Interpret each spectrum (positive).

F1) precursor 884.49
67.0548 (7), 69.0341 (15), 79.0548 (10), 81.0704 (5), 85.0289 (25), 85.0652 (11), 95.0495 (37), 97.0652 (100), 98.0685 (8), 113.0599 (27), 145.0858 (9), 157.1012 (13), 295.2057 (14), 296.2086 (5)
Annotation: Small ions: 157.1012 C12H13+, 113.0599 C6H9O2+, 97.0652 C6H9O+, 95.0495 C6H7O+, 85.0652 C5H9O+, 85.0289 C4H5O2+, 79.0548 C6H7+, 69.0341 C4H5O+, 67.0548 C5H7+. RT = 5.9 min

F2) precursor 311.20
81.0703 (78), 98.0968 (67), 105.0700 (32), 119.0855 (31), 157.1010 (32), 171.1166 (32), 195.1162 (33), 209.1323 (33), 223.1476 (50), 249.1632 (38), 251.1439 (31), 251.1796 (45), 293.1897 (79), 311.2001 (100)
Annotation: Small ions: 171.1166 C13H15+, 157.1010 C12H13+, 119.0855 C9H11+, 105.0700 C8H9+, 98.0968 C6H12N+, 81.0703 C6H9+. RT = 6.0 min

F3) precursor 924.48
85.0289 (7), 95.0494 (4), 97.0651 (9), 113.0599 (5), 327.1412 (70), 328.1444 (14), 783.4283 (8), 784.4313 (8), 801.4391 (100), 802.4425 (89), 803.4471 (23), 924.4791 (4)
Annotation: Likely formula C49H72O15 ([M+Na]+, ion C49H72NaO15+). Class: Steroids and steroid derivatives. The selected precursor is its M+1 isotope peak. RT = 5.9 min

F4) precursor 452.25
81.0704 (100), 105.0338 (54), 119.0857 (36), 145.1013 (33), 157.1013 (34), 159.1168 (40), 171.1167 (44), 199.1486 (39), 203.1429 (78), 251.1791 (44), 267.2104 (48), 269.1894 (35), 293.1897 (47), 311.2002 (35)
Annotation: Ion formula probably C28H35O5+. The selected precursor is its M+1 isotope peak. RT = 5.8 min

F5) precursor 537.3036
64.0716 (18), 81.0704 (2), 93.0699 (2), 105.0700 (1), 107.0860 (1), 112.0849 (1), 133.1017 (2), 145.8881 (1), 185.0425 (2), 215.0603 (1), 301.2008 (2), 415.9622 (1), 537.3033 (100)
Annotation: Small ions: 107.0860 C8H11+, 105.0700 C8H9+, 93.0699 C7H9+, 81.0704 C6H9+. RT = 5.8 min

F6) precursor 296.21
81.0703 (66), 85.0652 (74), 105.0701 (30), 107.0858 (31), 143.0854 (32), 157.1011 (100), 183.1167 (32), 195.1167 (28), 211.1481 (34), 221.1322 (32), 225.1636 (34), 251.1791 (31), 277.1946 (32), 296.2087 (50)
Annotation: Ion formula probably C21H27O+. The selected precursor is its M+1 isotope peak. RT = 5.9 min

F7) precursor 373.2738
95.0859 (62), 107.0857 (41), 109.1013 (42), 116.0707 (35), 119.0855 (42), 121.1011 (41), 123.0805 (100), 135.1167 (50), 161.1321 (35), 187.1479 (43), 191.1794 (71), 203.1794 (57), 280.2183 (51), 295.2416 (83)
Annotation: Small ions: 161.1321 C12H17+, 123.0805 C8H11O+, 119.0855 C9H11+, 116.0707 C5H10NO2+, 109.1013 C8H13+, 107.0857 C8H11+, 95.0859 C7H11+. RT = 6.0 min

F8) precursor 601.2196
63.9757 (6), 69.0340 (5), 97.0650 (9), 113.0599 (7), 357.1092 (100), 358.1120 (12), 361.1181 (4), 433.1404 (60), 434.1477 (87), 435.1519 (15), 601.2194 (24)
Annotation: Small ions: 113.0599 C6H9O2+, 97.0650 C6H9O+, 69.0340 C4H5O+. RT = 6.1 min

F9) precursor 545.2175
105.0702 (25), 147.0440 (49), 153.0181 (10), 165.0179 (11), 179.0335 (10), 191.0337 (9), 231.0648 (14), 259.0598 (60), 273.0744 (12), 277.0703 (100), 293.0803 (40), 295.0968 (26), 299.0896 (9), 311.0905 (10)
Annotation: Small ions: 105.0702 C8H9+. RT = 5.6 min

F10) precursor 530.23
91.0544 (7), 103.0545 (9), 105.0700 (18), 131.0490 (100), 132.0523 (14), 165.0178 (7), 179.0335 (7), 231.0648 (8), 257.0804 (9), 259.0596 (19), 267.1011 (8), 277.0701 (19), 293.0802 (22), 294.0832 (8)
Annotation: Small ions: 105.0700 C8H9+, 103.0545 C8H7+, 91.0544 C7H7+. RT = 6.0 min

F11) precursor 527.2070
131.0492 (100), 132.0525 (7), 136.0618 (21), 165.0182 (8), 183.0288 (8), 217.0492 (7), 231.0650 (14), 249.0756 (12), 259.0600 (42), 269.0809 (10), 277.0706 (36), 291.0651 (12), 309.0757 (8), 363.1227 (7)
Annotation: Small ions: 136.0618 C5H6N5+. RT = 5.9 min

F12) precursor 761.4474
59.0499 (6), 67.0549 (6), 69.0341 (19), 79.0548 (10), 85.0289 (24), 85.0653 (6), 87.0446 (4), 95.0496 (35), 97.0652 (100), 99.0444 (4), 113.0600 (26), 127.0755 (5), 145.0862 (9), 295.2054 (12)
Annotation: Small ions: 113.0600 C6H9O2+, 97.0652 C6H9O+, 95.0496 C6H7O+, 85.0653 C5H9O+, 85.0289 C4H5O2+, 79.0548 C6H7+, 69.0341 C4H5O+, 67.0549 C5H7+, 59.0499 C3H7O+. RT = 5.9 min

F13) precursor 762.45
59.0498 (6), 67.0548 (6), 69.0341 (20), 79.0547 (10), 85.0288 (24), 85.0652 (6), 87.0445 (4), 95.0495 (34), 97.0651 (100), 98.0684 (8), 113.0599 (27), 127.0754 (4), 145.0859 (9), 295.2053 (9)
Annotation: Ion formula probably C42H65O12+. The selected precursor is its M+1 isotope peak. RT = 5.9 min

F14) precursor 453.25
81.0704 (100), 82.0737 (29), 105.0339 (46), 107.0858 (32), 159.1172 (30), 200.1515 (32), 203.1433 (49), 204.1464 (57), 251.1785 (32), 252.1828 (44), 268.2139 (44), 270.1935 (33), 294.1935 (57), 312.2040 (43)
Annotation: Small ions: 107.0858 C8H11+, 81.0704 C6H9+. RT = 5.7 min

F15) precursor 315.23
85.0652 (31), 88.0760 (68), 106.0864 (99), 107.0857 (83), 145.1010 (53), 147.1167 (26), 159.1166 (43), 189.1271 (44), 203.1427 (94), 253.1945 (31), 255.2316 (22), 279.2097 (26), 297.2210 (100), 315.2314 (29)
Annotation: Small ions: 107.0857 C8H11+, 106.0864 C4H12NO2+, 88.0760 C4H10NO+, 85.0652 C5H9O+. RT = 6.0 min

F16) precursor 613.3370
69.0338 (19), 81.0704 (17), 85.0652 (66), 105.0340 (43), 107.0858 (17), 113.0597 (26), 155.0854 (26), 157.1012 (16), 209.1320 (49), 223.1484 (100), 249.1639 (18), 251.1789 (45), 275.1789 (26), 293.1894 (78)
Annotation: Small ions: 157.1012 C12H13+, 155.0854 C12H11+, 113.0597 C6H9O2+, 107.0858 C8H11+, 85.0652 C5H9O+, 81.0704 C6H9+, 69.0338 C4H5O+. RT = 5.7 min

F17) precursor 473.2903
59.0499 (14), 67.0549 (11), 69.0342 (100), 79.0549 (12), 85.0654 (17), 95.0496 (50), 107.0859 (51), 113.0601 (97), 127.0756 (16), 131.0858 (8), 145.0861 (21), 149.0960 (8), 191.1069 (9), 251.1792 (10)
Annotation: Small ions: 149.0960 C10H13O+, 131.0858 C10H11+, 127.0756 C7H11O2+, 113.0601 C6H9O2+, 107.0859 C8H11+, 95.0496 C6H7O+, 85.0654 C5H9O+, 79.0549 C6H7+, 69.0342 C4H5O+, 67.0549 C5H7+. RT = 5.7 min

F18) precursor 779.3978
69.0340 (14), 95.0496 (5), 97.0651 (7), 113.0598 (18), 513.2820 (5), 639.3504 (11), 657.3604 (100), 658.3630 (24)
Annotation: Small ions: 113.0598 C6H9O2+, 97.0651 C6H9O+, 69.0340 C4H5O+. RT = 6.0 min

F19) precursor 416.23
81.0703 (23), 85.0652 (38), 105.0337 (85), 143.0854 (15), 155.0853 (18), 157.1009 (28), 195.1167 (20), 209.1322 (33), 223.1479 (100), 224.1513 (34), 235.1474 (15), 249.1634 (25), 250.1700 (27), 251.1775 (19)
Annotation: Small ions: 157.1009 C12H13+, 155.0853 C12H11+, 143.0854 C11H11+, 85.0652 C5H9O+, 81.0703 C6H9+. RT = 6.1 min

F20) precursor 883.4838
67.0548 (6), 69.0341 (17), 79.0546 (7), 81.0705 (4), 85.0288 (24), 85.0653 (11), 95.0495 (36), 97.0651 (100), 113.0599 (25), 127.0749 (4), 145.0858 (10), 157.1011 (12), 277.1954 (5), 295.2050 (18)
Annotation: Small ions: 157.1011 C12H13+, 113.0599 C6H9O2+, 97.0651 C6H9O+, 95.0495 C6H7O+, 85.0653 C5H9O+, 85.0288 C4H5O2+, 79.0546 C6H7+, 69.0341 C4H5O+, 67.0548 C5H7+. RT = 5.9 min

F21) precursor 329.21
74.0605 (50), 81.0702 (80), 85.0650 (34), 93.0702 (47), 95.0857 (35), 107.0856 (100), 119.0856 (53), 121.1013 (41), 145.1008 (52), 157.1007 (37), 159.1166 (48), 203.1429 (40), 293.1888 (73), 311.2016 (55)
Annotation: Small ions: 157.1007 C12H13+, 119.0856 C9H11+, 107.0856 C8H11+, 95.0857 C7H11+, 93.0702 C7H9+, 85.0650 C5H9O+, 81.0702 C6H9+, 74.0605 C3H8NO+. RT = 5.6 min

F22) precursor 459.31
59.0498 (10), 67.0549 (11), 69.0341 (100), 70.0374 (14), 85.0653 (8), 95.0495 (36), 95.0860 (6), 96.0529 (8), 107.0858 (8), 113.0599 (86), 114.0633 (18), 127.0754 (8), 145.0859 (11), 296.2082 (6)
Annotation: Small ions: 127.0754 C7H11O2+, 113.0599 C6H9O2+, 107.0858 C8H11+, 95.0860 C7H11+, 95.0495 C6H7O+, 85.0653 C5H9O+, 69.0341 C4H5O+, 67.0549 C5H7+, 59.0498 C3H7O+. RT = 5.9 min

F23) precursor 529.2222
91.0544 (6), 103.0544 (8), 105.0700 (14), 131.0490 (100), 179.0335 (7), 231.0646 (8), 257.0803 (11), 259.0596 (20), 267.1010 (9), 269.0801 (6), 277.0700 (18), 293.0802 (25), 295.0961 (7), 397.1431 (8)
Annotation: Small ions: 105.0700 C8H9+, 103.0544 C8H7+, 91.0544 C7H7+. RT = 6.0 min

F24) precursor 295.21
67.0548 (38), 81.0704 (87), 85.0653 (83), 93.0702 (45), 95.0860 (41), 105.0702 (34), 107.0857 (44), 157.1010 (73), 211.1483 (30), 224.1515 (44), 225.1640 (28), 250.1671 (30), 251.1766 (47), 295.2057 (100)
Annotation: Small ions: 107.0857 C8H11+, 105.0702 C8H9+, 95.0860 C7H11+, 93.0702 C7H9+, 85.0653 C5H9O+, 81.0704 C6H9+, 67.0548 C5H7+. RT = 5.8 min

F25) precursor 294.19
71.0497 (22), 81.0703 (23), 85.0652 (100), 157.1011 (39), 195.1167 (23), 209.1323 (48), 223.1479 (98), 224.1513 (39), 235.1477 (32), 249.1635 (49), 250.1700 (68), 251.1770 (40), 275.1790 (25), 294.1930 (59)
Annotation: Small ions: 85.0652 C5H9O+, 81.0703 C6H9+, 71.0497 C4H7O+. RT = 5.7 min

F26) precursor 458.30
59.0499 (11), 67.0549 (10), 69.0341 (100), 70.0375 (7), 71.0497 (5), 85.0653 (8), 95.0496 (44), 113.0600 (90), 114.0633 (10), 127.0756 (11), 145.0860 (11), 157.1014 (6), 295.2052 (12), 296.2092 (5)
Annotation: Ion formula probably C28H41O5+. The selected precursor is its M+1 isotope peak. RT = 5.9 min

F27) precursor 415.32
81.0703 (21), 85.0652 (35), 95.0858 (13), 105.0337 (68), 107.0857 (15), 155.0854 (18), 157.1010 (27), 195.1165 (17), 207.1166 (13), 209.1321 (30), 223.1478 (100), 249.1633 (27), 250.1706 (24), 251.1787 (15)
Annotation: Small ions: 157.1010 C12H13+, 155.0854 C12H11+, 107.0857 C8H11+, 95.0858 C7H11+, 85.0652 C5H9O+, 81.0703 C6H9+. RT = 6.1 min

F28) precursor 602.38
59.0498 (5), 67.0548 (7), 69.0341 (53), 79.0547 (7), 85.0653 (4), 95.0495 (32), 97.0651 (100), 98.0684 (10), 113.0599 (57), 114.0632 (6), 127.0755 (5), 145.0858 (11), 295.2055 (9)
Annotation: Small ions: 113.0599 C6H9O2+, 97.0651 C6H9O+, 95.0495 C6H7O+, 79.0547 C6H7+, 69.0341 C4H5O+, 67.0548 C5H7+, 59.0498 C3H7O+. RT = 5.9 min

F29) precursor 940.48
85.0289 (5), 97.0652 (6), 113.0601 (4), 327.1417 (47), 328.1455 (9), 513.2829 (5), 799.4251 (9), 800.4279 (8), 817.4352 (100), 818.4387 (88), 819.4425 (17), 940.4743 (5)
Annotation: Small ions: 97.0652 C6H9O+, 85.0289 C4H5O2+. RT = 5.7 min

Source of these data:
Organism or sample type: Euphorbiaceae
Acquired on: Q-Exactive Plus
Preparation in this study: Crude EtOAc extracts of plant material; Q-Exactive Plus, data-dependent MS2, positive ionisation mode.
Sample metadata: setting: New Caledonia; extract: ethyl acetate; method: Q-Exactive Plus, ddMS2, positive mode; material: plant crude extract
Project: New Caledonian Euphorbiaceae part1
Tags: euphorbiaceae, new-caledonia
